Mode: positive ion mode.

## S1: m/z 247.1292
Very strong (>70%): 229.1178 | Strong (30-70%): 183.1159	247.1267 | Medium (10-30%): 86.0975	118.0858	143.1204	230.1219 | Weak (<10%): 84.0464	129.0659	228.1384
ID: Composition C10H19N2O5+; not identified further. This scan alone may not settle the call. Retention 0.6 min.

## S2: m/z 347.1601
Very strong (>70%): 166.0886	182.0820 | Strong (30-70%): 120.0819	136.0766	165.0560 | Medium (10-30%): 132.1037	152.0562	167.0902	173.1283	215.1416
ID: C18H23N2O5+; most likely C18H22N2O5 as [M+H]+. No structure assigned. This scan alone may not settle the call. Confidence 0.75. Retention 0.6 min.
Fragment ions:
  182.0820: C9H12NO3+
  173.1283: C8H17N2O2+
  165.0560: C9H9O3+
  152.0562: C4H10NO5+
  136.0766: C8H10NO+
  120.0819: C8H10N+

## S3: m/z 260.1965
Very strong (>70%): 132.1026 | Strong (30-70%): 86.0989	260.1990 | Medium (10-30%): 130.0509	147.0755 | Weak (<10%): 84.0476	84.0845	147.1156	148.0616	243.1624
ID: Tentatively Lysyl-Isoleucine, CCC(C)C(NC(=O)C(N)CCCCN)C(=O)O or a related isomer (C12H25N3O3, [M+H]+). Class: Carboxylic acids and derivatives. This scan alone may not settle the call. Confidence 0.52. Retention 0.6 min.
Fragment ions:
  260.1990: C12H26N3O3+ precursor
  132.1026: C6H14NO2+
  130.0509: C5H8NO3+

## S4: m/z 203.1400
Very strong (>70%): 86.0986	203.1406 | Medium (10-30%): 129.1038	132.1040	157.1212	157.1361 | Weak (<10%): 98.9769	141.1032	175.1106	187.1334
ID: Ion formula probably C9H19N2O3+. Some main peaks are unassigned, so the spectrum may be mixed. Retention 0.7 min.

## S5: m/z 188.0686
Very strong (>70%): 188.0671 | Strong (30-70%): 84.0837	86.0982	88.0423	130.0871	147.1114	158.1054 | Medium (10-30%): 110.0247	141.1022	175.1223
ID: By mass alone: 110.0247 C5H4NO2+. No formula scored well. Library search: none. Retention 0.7 min.

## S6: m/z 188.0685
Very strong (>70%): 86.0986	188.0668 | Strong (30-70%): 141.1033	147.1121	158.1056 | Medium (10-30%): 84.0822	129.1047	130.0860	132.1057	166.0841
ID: No formula scored well. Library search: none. Retention 0.7 min.

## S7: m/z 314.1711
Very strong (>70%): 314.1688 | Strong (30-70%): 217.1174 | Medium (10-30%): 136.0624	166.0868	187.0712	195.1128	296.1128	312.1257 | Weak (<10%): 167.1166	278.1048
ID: By mass alone: 136.0624 C5H6N5+. Commonly read as 136.0624 (protonated adenine), though other structures fit. No formula scored well. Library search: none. Retention 0.7 min.

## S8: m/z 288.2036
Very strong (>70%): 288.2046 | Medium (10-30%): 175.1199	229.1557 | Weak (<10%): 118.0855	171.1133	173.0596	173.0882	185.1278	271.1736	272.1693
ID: Composition C12H26N5O3+; not identified further. This scan alone may not settle the call. Retention 0.7 min.

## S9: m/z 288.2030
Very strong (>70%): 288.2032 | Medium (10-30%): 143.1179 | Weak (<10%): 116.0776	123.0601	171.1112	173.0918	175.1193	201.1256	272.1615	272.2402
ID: Composition C12H26N5O3+; not identified further. This scan alone may not settle the call. Retention 0.7 min.

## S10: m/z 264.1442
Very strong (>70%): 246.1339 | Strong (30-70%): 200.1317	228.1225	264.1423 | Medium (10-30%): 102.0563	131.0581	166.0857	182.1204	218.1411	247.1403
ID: Mass differences fit H2O to 246.1339, 2 H2O to 228.1225. No formula scored well. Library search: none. Retention 0.8 min.

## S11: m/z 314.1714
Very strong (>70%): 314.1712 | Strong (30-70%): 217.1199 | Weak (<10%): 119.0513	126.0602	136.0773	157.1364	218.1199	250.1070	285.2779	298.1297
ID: Tentatively Pro-Pro-Thr, CC(O)C(NC(=O)C1CCCN1C(=O)C1CCCN1)C(=O)O or a related isomer (C14H23N3O5, [M+H]+). Class: Polypeptides. This scan alone may not settle the call. Confidence 0.61. Retention 0.8 min.
Fragment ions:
  314.1712: C14H24N3O5+ precursor
  250.1070: C13H16NO4+ loss of CH8N2O
  217.1199: C9H17N2O4+ loss of C5H7NO
Chance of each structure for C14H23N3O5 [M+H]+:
  Pro-Pro-Thr, CC(O)C(NC(=O)C1CCCN1C(=O)C1CCCN1)C(=O)O, p=0.61
  something else, p=0.39

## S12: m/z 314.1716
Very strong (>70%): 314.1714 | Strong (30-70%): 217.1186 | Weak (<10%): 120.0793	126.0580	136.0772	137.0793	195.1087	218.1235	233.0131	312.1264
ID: Tentatively Pro-Pro-Thr, CC(O)C(NC(=O)C1CCCN1C(=O)C1CCCN1)C(=O)O or a related isomer (C14H23N3O5, [M+H]+). Class: Polypeptides. This scan alone may not settle the call. Confidence 0.61. Retention 0.8 min.
Fragment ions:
  314.1714: C14H24N3O5+ precursor
  217.1186: C9H17N2O4+ loss of C5H7NO
Chance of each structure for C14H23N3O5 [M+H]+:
  Pro-Pro-Thr, CC(O)C(NC(=O)C1CCCN1C(=O)C1CCCN1)C(=O)O, p=0.61
  something else, p=0.39

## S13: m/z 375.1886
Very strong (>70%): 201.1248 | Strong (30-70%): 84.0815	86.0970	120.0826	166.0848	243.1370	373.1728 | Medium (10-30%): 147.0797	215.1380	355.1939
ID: By mass alone: 86.0970 C5H12N+, 84.0815 C5H10N+. Commonly read as 86.0970 (leucine or isoleucine immonium), 84.0815 (lysine or pipecolate immonium), though other structures fit. No formula scored well. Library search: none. Retention 0.8 min.

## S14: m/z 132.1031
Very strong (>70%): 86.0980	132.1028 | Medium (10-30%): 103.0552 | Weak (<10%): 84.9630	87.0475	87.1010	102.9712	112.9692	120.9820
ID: Mass differences fit CH2O2 to 86.0980. No formula scored well. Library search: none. Retention 0.8 min.

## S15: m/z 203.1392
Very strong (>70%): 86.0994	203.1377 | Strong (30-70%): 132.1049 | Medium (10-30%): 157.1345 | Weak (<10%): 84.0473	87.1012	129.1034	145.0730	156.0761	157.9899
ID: Mass differences fit CH2O2 to 157.1345. By mass alone: 157.1345 C8H17N2O+, 129.1034 C6H13N2O+. No formula scored well. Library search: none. Retention 0.8 min.

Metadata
Sample origin: Mus musculus
Acquired on: maXis
Preparation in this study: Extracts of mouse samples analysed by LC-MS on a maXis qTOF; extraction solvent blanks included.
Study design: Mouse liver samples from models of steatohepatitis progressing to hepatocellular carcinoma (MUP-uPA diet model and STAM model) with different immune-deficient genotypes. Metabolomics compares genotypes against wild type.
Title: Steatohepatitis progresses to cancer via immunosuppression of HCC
